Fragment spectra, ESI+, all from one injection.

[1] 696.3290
strong (>30%): 143.070 [C7H11O3+] 185.079 [C9H13O4+] 203.092 [C9H15O5+] 221.102 [C9H17O6+] 279.144 [C12H23O7+] 383.158
medium (5-30%): 81.032 [C5H5O+] 85.029 [C4H5O2+] 97.029 [C5H5O2+] 113.060 [C6H9O2+] 127.038 [C6H7O3+] 131.073 144.074 145.049 [C6H9O4+] 155.071 [C8H11O3+] 173.079 222.105 359.129 385.152 401.163 [C15H29O12+] 499.233 603.255
Interpretation: Ion formula probably C27H54NO19+. This ion alone may not settle the call. tR 2.2 min.

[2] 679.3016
strong (>30%): 143.070 [C7H11O3+] 185.080 [C9H13O4+] 203.091 [C9H15O5+] 221.102 [C9H17O6+] 279.142 [C12H23O7+]
medium (5-30%): 85.029 113.059 [C6H9O2+] 127.039 [C6H7O3+] 144.073 155.071 [C8H11O3+] 161.082 204.094 222.105 280.145 383.154 [C15H27O11+]
weak (<5%): 81.036 97.028 [C5H5O2+] 98.032 99.044 [C5H7O2+] 103.040 145.049 [C6H9O4+] 261.133 [C12H21O6+]
Interpretation: Likely formula C27H50O19 ([M+H]+, ion C27H51O19+). tR 2.2 min.

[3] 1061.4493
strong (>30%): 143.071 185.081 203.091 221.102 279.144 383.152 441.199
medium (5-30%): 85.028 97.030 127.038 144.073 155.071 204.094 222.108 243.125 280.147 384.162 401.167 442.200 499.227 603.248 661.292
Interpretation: Small ions: 155.071 C8H11O3+, 85.028 C4H5O2+. tR 2.3 min.

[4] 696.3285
strong (>30%): 143.071 [C7H11O3+] 203.091 [C9H15O5+] 221.103 [C12H15NO3+•] 279.143 [C12H23O7+]
medium (5-30%): 85.028 [C4H5O2+] 97.028 [C5H5O2+] 113.060 [C6H9O2+] 117.054 [C5H9O3+] 127.039 [C6H7O3+] 155.069 161.079 185.080 [C9H13O4+] 243.124 280.147 325.113 [C12H21O10+] 383.152 [C15H27O11+] 384.157 441.201 499.241
weak (<5%): 144.070 163.060 [C6H11O5+]
Interpretation: Ion formula probably C27H54NO19+. This ion alone may not settle the call. tR 2.2 min.

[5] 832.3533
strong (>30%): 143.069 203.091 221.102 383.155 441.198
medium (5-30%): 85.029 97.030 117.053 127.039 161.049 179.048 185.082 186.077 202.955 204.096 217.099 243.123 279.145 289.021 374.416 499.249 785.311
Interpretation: Small ions: 127.039 C6H7O3+, 85.029 C4H5O2+. tR 2.4 min.

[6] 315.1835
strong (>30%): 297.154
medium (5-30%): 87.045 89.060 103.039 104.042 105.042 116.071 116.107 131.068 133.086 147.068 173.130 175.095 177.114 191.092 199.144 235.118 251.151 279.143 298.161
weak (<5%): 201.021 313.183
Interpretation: Probably not a sample metabolite as such: magnesium adduct ion, MgC15H31O3S+. tR 2.4 min.

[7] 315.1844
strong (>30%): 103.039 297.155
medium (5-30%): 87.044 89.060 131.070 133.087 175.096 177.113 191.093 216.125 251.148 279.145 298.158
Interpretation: Probably not a sample metabolite as such: magnesium adduct ion, MgC15H31O3S+. tR 2.4 min.

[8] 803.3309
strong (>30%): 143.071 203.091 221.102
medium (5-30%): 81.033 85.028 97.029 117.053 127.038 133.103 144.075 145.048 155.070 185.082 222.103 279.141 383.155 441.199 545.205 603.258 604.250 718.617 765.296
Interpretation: Small ions: 155.070 C8H11O3+, 143.071 C7H11O3+, 85.028 C4H5O2+. tR 2.3 min.

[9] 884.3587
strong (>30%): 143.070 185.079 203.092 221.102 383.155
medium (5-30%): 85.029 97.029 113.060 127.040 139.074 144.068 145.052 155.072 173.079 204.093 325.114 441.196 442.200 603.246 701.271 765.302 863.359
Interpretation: Small ions: 113.060 C6H9O2+, 97.029 C5H5O2+, 85.029 C4H5O2+. tR 2.3 min.

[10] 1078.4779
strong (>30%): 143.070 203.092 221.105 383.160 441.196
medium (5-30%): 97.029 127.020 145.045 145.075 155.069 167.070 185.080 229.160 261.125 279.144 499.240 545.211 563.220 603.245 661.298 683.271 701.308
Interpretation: Small ions: 143.070 C7H11O3+, 97.029 C5H5O2+. tR 2.3 min.

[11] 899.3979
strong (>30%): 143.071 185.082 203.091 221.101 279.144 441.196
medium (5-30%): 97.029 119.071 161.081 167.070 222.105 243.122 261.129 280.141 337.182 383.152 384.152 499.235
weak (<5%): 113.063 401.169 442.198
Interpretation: Small ions: 119.071 C5H11O3+, 97.029 C5H5O2+. tR 2.3 min.

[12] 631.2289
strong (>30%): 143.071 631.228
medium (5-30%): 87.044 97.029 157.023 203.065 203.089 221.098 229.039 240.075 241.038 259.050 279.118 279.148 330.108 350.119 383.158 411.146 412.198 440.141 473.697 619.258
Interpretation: Small ions: 97.029 C5H5O2+, 87.044 C4H7O2+. tR 2.2 min.

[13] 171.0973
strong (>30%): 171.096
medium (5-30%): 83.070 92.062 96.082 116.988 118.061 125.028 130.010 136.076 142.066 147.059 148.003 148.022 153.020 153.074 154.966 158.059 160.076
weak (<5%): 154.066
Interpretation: Small ions: 96.082 C6H10N+. tR 2.5 min.

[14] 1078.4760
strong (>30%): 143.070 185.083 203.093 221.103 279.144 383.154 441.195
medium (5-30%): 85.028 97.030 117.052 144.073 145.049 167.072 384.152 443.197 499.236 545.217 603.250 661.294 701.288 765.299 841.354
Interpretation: Small ions: 143.070 C7H11O3+, 85.028 C4H5O2+. tR 2.3 min.

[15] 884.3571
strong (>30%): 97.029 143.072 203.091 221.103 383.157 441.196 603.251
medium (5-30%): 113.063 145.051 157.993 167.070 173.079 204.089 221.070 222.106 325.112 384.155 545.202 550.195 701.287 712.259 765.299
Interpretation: Small ions: 97.029 C5H5O2+. tR 2.2 min.

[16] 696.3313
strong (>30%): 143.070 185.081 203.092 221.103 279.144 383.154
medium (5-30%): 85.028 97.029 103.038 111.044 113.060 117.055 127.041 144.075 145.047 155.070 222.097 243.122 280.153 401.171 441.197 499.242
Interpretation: Small ions: 117.055 C5H9O3+, 113.060 C6H9O2+, 103.038 C4H7O3+, 97.029 C5H5O2+, 85.028 C4H5O2+. tR 2.2 min.

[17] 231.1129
strong (>30%): 158.096 [C11H12N+ (C2H3NO2 lost)] 214.086 [C13H12NO2+ (NH3 lost)] 231.113 [C13H15N2O2+ (precursor)]
medium (5-30%): 98.979 116.956 122.027 130.063 131.065 137.167 140.052 143.076 145.070 157.088 159.103 167.072 168.085 169.081 170.060 [C11H8NO+ (C2H7NO lost)] 188.069 189.083 196.075 [C13H10NO+ (H2O + NH3 lost)] 215.094
Interpretation: [M+H]+ of C13H14N2O2, probably Tetrahydroharman-3-carboxylic acid, CC1NC(C(=O)O)Cc2c1[nH]c1ccccc21. Class: Harmala alkaloids. A better scan would help confirm this. tR 2.5 min.
Chance of each structure for C13H14N2O2 [M+H]+: 0.80 Tetrahydroharman-3-carboxylic acid, CC1NC(C(=O)O)Cc2c1[nH]c1ccccc21; 0.20 none of these

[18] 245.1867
strong (>30%): 86.097 [C5H12N+] 245.183 [C12H25N2O3+ (precursor)]
medium (5-30%): 84.082 85.939 99.042 102.091 [C5H12NO+] 107.051 123.037 124.086 132.104 133.010 147.109 157.042 165.041 180.077 199.178 221.069 227.055 243.187
weak (<5%): 152.077
Interpretation: [M+H]+ of C12H24N2O3; a weak lead is Leucylleucine, CC(C)CC(N)C(=O)NC(CC(C)C)C(=O)O or something close to it. Class: Carboxylic acids and derivatives. tR 2.5 min.
Chance of each structure for C12H24N2O3 [M+H]+: 0.34 Leucylleucine, CC(C)CC(N)C(=O)NC(CC(C)C)C(=O)O; 0.11 H-Leu-Ile-OH, CCC(C)C(NC(=O)C(N)CC(C)C)C(=O)O; 0.04 H-Ile-Leu-OH, CCC(C)C(N)C(=O)NC(CC(C)C)C(=O)O; 0.51 none of these

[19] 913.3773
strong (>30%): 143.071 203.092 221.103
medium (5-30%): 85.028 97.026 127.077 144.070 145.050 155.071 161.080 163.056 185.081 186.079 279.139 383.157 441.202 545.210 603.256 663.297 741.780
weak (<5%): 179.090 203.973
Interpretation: Small ions: 155.071 C8H11O3+, 143.071 C7H11O3+, 85.028 C4H5O2+. tR 2.4 min.

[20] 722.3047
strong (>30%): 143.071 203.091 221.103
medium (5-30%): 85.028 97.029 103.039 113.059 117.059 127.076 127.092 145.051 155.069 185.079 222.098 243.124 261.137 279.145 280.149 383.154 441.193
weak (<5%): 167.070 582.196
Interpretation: Small ions: 143.071 C7H11O3+, 127.076 C7H11O2+, 103.039 C4H7O3+, 97.029 C5H5O2+, 85.028 C4H5O2+. tR 2.3 min.

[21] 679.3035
strong (>30%): 143.069 [C7H11O3+] 185.080 [C9H13O4+] 203.091 [C9H15O5+] 221.102 [C9H17O6+] 279.144 [C12H23O7+]
medium (5-30%): 85.028 [C4H5O2+] 97.028 [C5H5O2+] 111.044 [C6H7O2+] 113.060 [C6H9O2+] 127.040 144.077 155.071 179.087 186.085 204.096 280.146 383.155 [C15H27O11+] 401.168
weak (<5%): 87.043 [C4H7O2+] 114.063 167.074 222.103
Interpretation: Likely formula C27H50O19 ([M+H]+, ion C27H51O19+). tR 2.2 min.

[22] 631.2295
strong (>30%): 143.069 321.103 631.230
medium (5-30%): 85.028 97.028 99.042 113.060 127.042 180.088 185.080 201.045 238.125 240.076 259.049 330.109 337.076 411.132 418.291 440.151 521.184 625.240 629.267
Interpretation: Small ions: 113.060 C6H9O2+, 85.028 C4H5O2+. tR 2.2 min.

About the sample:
Organism: Homo sapiens
MS platform: maXis
Study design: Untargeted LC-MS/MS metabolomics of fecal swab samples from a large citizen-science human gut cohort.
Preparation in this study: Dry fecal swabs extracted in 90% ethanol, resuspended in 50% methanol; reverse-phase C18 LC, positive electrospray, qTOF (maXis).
Clinical group: healthy
Material: feces
Extract: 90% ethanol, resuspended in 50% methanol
Dataset: AmericanGut3K dataset
